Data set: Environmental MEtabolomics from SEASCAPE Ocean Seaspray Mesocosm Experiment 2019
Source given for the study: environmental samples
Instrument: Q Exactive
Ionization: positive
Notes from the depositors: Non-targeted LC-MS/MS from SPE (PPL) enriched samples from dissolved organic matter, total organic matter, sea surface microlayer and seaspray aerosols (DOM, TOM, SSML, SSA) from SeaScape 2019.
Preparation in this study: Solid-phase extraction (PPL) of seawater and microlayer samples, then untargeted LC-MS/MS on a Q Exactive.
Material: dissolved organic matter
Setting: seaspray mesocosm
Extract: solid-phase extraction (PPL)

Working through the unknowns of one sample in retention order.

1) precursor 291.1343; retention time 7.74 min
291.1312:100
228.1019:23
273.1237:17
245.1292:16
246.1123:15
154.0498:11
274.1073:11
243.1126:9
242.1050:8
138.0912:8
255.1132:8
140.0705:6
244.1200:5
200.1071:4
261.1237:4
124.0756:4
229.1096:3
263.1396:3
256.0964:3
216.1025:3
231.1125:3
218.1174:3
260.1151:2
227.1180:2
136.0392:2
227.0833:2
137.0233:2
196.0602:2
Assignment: Neutral losses: NH3 to 274.1073, H2O to 273.1237, CH3NO to 246.1123, CH2O2 to 245.1292. Low-mass fragments fit 154.0498 C7H8NO3+, 140.0705 C7H10NO2+, 138.0912 C8H12NO+, 124.0756 C7H10NO+.

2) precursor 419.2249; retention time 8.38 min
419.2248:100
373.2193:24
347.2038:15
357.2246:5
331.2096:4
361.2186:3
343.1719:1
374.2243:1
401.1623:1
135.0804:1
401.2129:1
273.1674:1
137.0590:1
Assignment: Neutral losses: CH2O2 to 373.2193. Candidate ion formulas, none certain: C18H36NaO9+ (82% of fragment height); C24H35O4S+ (78% of fragment height). The first would be C18H36O9 as [M+Na]+. Assuming C18H36NaO9+: peaks explained: 373.2193 C17H34NaO7+, 361.2186 C16H34NaO7+, 357.2246 C17H34NaO6+, 347.2038 C15H32NaO7+.

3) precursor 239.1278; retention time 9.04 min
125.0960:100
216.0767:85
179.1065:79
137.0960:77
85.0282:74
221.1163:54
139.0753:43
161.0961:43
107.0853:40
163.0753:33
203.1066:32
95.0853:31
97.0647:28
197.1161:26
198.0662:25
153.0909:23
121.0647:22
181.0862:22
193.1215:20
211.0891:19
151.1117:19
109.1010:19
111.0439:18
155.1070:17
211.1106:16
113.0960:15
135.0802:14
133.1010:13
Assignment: C13H19O4+; most likely C13H18O4 as [M+H]+. No structure assigned. A better scan would help confirm this. Estimated probability 0.89.
Peak assignments: 85.0282: C4H5O2+; 95.0853: C7H11+; 97.0647: C6H9O+; 107.0853: C8H11+; 109.1010: C8H13+; 111.0439: C6H7O2+; 113.0960: C7H13O+; 121.0647: C8H9O+; 125.0960: C8H13O+; 133.1010: C10H13+; 135.0802: C9H11O+; 137.0960: C9H13O+; 139.0753: C8H11O2+; 151.1117: C10H15O+; 153.0909: C9H13O2+; 155.1070: C9H15O2+; 161.0961: C11H13O+; 163.0753: C10H11O2+; 179.1065: C11H15O2+; 181.0862: C10H13O3+; 193.1215: C12H17O2+; 197.1161: C11H17O3+; 203.1066: C13H15O2+; 221.1163: C13H17O3+

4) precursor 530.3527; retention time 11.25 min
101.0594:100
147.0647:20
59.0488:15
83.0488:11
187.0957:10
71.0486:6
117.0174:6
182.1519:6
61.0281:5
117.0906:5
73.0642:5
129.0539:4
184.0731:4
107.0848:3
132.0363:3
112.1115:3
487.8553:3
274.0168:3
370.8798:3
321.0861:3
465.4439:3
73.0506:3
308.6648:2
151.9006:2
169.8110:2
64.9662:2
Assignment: C24H52NO11+; most likely C24H48O11 as [M+NH4]+. No structure assigned. Estimated probability 0.90.
Peak assignments: 59.0488: C3H7O+; 61.0281: C2H5O2+; 71.0486: C4H7O+; 73.0642: C4H9O+; 83.0488: C5H7O+; 101.0594: C5H9O2+; 117.0174: C4H5O4+; 117.0906: C6H13O2+; 129.0539: C6H9O3+; 147.0647: C6H11O4+; 187.0957: C9H15O4+

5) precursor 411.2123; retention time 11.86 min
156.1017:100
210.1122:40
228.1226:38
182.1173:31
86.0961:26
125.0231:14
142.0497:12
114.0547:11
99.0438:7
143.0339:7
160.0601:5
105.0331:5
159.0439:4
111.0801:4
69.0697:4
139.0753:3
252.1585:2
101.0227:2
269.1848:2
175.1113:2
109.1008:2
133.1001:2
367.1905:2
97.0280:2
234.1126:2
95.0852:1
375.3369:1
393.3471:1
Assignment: Candidate ion formulas, none certain: C20H31N2O7+ (100% of fragment height). Assuming C20H31N2O7+: fragment formulas: 228.1226 C11H18NO4+, 210.1122 C11H16NO3+, 182.1173 C10H16NO2+, 160.0601 C6H10NO4+, 159.0439 C10H7O2+, 156.1017 C8H14NO2+, 143.0339 C6H7O4+, 142.0497 C6H8NO3+, 125.0231 C6H5O3+, 114.0547 C5H8NO2+, 105.0331 C7H5O+, 99.0438 C5H7O2+, 86.0961 C5H12N+.

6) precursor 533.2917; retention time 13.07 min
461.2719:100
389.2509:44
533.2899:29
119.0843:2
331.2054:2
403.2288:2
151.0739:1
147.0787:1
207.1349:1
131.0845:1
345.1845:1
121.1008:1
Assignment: C24H46NaO11+; most likely C24H46O11 as [M+Na]+. No structure assigned. Estimated probability 0.75.
Peak assignments: 389.2509: C18H38NaO7+; 461.2719: C21H42NaO9+; 533.2899: C24H46NaO11+ precursor

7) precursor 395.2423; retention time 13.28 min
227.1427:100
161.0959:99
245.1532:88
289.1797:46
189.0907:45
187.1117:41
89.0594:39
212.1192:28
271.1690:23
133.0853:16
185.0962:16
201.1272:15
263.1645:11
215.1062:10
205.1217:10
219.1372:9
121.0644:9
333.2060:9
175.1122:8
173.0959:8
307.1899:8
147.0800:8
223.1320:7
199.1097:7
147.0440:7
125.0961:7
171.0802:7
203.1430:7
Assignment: Ion formula probably C22H35O6+. Estimated probability 0.63.
Peak assignments: 121.0644: C8H9O+; 125.0961: C8H13O+; 147.0440: C9H7O2+; 147.0800: C10H11O+; 161.0959: C11H13O+; 171.0802: C12H11O+; 173.0959: C12H13O+; 175.1122: C12H15O+; 185.0962: C13H13O+; 187.1117: C13H15O+; 189.0907: C12H13O2+; 201.1272: C14H17O+; 203.1430: C14H19O+; 205.1217: C13H17O2+; 212.1192: C15H16O+•; 215.1062: C14H15O2+; 219.1372: C14H19O2+; 223.1320: C13H19O3+; 245.1532: C16H21O2+; 263.1645: C16H23O3+; 289.1797: C18H25O3+; 307.1899: C18H27O4+; 333.2060: C20H29O4+

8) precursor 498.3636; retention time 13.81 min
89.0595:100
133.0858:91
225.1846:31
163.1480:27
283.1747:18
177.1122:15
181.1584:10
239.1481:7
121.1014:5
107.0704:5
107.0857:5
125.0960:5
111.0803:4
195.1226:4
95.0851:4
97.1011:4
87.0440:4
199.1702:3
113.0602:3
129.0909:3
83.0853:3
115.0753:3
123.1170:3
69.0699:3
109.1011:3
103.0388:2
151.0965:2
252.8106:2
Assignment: C24H52NO9+; most likely C24H48O9 as [M+NH4]+. No structure assigned. Estimated probability 0.86.
Peak assignments: 89.0595: C4H9O2+; 95.0851: C7H11+; 107.0704: C4H11O3+; 107.0857: C8H11+; 111.0803: C7H11O+; 121.1014: C9H13+; 125.0960: C8H13O+; 133.0858: C6H13O3+; 163.1480: C12H19+; 177.1122: C8H17O4+; 181.1584: C12H21O+; 195.1226: C8H19O5+; 225.1846: C14H25O2+; 239.1481: C10H23O6+; 283.1747: C12H27O7+

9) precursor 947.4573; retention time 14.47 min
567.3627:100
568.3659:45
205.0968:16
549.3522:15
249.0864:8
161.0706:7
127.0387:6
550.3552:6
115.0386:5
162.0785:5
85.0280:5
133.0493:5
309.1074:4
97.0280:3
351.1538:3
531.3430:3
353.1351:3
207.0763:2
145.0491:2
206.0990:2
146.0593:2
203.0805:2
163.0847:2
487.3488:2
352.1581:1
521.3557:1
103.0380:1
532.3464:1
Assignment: Low-mass fragments fit 127.0387 C6H7O3+, 115.0386 C5H7O3+.

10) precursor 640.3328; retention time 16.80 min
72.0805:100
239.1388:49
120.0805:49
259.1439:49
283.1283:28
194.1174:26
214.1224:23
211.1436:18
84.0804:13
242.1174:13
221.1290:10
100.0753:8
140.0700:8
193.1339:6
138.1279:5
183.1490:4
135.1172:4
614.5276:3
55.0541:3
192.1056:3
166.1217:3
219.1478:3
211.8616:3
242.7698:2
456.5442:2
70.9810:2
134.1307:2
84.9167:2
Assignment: Ion formula probably C33H46N5O8+. Estimated probability 0.81.
Peak assignments: 72.0805: C4H10N+; 84.0804: C5H10N+; 100.0753: C5H10NO+; 120.0805: C8H10N+; 138.1279: C9H16N+; 140.0700: C7H10NO2+; 183.1490: C10H19N2O+; 193.1339: C11H17N2O+; 194.1174: C11H16NO2+; 211.1436: C11H19N2O2+; 214.1224: C14H16NO+; 239.1388: C12H19N2O3+; 242.1174: C15H16NO2+; 259.1439: C15H19N2O2+; 283.1283: C13H19N2O5+

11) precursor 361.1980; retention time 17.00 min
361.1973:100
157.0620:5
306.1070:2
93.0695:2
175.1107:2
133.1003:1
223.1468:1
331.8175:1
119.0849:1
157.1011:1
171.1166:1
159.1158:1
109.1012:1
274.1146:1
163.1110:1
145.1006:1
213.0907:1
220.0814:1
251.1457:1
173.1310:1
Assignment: Ion formula probably C19H30NaO5+. Estimated probability 0.70.
Peak assignments: 93.0695: C7H9+; 109.1012: C8H13+; 119.0849: C9H11+; 133.1003: C10H13+; 145.1006: C11H13+; 157.0620: C9H10NaO+; 157.1011: C12H13+; 159.1158: C12H15+; 163.1110: C11H15O+; 171.1166: C13H15+; 175.1107: C12H15O+; 223.1468: C17H19+; 361.1973: C19H30NaO5+ precursor

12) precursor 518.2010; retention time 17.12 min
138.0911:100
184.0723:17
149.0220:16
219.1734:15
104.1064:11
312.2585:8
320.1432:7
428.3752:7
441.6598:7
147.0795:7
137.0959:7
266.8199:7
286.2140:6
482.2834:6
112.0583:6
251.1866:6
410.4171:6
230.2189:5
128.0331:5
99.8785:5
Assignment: The ion is C26H32NO10+. Likely class: Benzene and substituted derivatives. A better scan would help confirm this. Estimated probability 0.94.
Peak assignments: 137.0959: C9H13O+; 147.0795: C10H11O+; 184.0723: C9H12O4+•; 219.1734: C15H23O+; 320.1432: C24H18N+

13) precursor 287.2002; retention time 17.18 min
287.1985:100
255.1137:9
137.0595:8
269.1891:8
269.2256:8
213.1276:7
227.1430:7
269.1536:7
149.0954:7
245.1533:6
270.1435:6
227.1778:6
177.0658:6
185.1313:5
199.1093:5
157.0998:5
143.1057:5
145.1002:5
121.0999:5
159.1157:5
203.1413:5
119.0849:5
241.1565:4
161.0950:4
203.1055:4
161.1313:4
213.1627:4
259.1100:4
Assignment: The ion is C19H27O2+. Estimated probability 0.97.
Ranked candidates for C19H26O2 [M+H]+: CC1=CCCC2(C)C=CC3=C(O2)C(C)(CC1)C(C)CC3=O (0.11); CC12CCC3C(CCC4=CCC(O)CC43C)C1=CC(=O)C2 (0.03); none of these (0.86)
Peak assignments: 119.0849: C9H11+; 121.0999: C9H13+; 137.0595: C8H9O2+; 143.1057: C8H15O2+; 145.1002: C11H13+; 149.0954: C10H13O+; 159.1157: C12H15+; 161.0950: C11H13O+; 161.1313: C12H17+; 185.1313: C14H17+; 203.1055: C13H15O2+; 213.1276: C15H17O+; 213.1627: C16H21+; 227.1430: C16H19O+; 245.1533: C16H21O2+; 269.1891: C19H25O+; 287.1985: C19H27O2+ precursor

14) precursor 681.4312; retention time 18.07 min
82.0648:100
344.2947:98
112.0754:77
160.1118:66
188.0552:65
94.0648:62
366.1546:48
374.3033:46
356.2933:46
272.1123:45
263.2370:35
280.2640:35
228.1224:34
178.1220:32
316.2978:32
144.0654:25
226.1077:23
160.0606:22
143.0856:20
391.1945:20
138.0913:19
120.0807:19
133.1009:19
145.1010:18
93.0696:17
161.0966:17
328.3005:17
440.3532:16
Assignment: Low-mass fragments fit 160.1118 C11H14N+, 145.1010 C11H13+, 144.0654 C6H10NO3+, 143.0856 C11H11+, 138.0913 C8H12NO+, 133.1009 C10H13+, 120.0807 C8H10N+, 112.0754 C6H10NO+, 94.0648 C6H8N+, 93.0696 C7H9+, 82.0648 C5H8N+. Candidate ion formulas, none certain: C36H61N2O10+ (79% of fragment height).

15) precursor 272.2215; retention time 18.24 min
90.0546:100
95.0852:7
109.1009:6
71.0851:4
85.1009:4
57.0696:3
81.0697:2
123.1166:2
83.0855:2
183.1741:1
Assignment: Likely 2-(dodecanoylamino)propanoic acid, CCCCCCCCCCCC(=O)NC(C)C(=O)O or a close isomer (C15H29NO3, [M+H]+). Likely class: Carboxylic acids and derivatives. Estimated probability 0.83.
Ranked candidates for C15H29NO3 [M+H]+: 2-(dodecanoylamino)propanoic acid, CCCCCCCCCCCC(=O)NC(C)C(=O)O (0.27); N-Dodecanoyl-N-methylglycine, CCCCCCCCCCCC(=O)N(C)CC(=O)O (0.17); none of these (0.56)
Peak assignments: 71.0851: C5H11+; 90.0546: C3H8NO2+; 95.0852: C7H11+; 109.1009: C8H13+
